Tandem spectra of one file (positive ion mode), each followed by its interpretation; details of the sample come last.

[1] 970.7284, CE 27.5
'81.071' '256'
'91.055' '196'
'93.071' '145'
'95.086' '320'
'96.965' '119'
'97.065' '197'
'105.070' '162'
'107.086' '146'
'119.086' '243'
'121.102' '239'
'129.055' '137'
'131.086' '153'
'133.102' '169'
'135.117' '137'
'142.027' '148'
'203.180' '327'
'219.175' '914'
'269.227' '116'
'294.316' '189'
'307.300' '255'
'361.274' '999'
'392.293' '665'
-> By mass alone: 135.117 C10H15+, 133.102 C10H13+, 131.086 C10H11+, 129.055 C6H9O3+, 121.102 C9H13+, 119.086 C9H11+, 107.086 C8H11+, 105.070 C8H9+, 97.065 C6H9O+, 95.086 C7H11+, 93.071 C7H9+, 91.055 C7H7+, 81.071 C6H9+. No confident formula. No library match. It comes off at 846 s.

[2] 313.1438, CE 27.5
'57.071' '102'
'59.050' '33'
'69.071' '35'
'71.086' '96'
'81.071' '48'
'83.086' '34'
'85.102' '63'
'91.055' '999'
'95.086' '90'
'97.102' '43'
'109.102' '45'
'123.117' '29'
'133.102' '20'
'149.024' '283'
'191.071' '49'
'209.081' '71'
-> [M+H]+ of C19H20O4; probably Benzyl butyl phthalate, CCCCOC(=O)c1ccccc1C(=O)OCc1ccccc1 or a near isomer. Class: Benzene and substituted derivatives. Confidence 0.89. The spectrum may be mixed. It comes off at 846 s.
Annotated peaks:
57.071 C4H9+
71.086 C5H11+
81.071 C6H9+
85.102 C6H13+
91.055 C7H7+
95.086 C7H11+
97.102 C7H13+
109.102 C8H13+
149.024 C8H5O3+
191.071 C11H11O3+
209.081 C11H13O4+
Chance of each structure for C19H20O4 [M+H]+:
Benzyl butyl phthalate, CCCCOC(=O)c1ccccc1C(=O)OCc1ccccc1 (0.89)
not listed (0.11)

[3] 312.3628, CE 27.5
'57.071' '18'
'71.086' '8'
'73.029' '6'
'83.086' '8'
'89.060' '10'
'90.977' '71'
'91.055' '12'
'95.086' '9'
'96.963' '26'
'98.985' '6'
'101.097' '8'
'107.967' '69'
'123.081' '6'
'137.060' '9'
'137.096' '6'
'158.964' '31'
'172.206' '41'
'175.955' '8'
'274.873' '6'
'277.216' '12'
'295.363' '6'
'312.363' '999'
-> By mass alone: 172.206 C11H26N+, 101.097 C6H13O+, 95.086 C7H11+, 91.055 C7H7+, 89.060 C4H9O2+, 83.086 C6H11+, 71.086 C5H11+. No confident formula. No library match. The spectrum may be mixed. It comes off at 846 s.

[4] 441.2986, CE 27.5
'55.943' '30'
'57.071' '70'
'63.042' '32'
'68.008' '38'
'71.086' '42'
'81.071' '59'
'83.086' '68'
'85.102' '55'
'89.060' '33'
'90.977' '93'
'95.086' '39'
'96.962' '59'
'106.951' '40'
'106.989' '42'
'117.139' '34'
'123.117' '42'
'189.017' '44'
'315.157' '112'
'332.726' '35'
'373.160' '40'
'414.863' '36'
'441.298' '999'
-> Ion formula probably C26H42NaO4+. Class: Benzene and substituted derivatives. This scan alone may not settle the call. Confidence 0.77. It comes off at 847 s.
Annotated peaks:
57.071 C4H9+
71.086 C5H11+
81.071 C6H9+
83.086 C6H11+
85.102 C6H13+
95.086 C7H11+
123.117 C9H15+
189.017 C8H6NaO4+
315.157 C17H24NaO4+
441.298 precursor
Chance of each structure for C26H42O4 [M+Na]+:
Diisononyl phthalate, CC(C)CCCCCCOC(=O)c1ccccc1C(=O)OCCCCCCC(C)C (0.30)
not listed (0.70)

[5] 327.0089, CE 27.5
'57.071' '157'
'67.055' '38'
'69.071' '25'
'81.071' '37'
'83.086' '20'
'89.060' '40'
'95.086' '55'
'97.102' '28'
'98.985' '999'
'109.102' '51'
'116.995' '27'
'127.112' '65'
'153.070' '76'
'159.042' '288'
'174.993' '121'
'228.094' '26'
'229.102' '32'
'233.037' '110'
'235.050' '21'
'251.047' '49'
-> Ion formula probably C9H19Cl3O4P+. The spectrum may be mixed. It comes off at 848 s.

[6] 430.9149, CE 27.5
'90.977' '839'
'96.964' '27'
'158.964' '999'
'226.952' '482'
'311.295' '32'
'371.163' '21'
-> Likely salt cluster ion: C6H6O12Na7+. Confidence 0.84. It comes off at 850 s.

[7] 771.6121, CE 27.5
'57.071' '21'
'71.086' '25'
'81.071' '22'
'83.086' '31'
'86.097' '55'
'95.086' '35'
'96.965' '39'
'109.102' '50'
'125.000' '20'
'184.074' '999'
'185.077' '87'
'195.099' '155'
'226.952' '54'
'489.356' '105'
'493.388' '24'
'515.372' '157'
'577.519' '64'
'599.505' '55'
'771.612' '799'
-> By mass alone: 109.102 C8H13+, 86.097 C5H12N+. No confident formula. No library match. It comes off at 852 s.

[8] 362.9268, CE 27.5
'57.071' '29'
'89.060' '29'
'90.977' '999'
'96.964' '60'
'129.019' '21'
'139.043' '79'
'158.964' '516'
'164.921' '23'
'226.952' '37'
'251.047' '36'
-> Likely salt cluster ion: C5H5O10Na6+. Confidence 0.94. It comes off at 853 s.

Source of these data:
Sample origin: Homo sapiens
Acquired on: Thermo Q Exactive Orbitrap
Preparation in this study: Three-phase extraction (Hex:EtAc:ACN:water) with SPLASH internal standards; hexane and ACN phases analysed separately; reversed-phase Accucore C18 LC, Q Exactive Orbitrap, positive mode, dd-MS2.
Clinical group: healthy
Extract: acetonitrile phase (polar lipids)
Material: adipose tissue
This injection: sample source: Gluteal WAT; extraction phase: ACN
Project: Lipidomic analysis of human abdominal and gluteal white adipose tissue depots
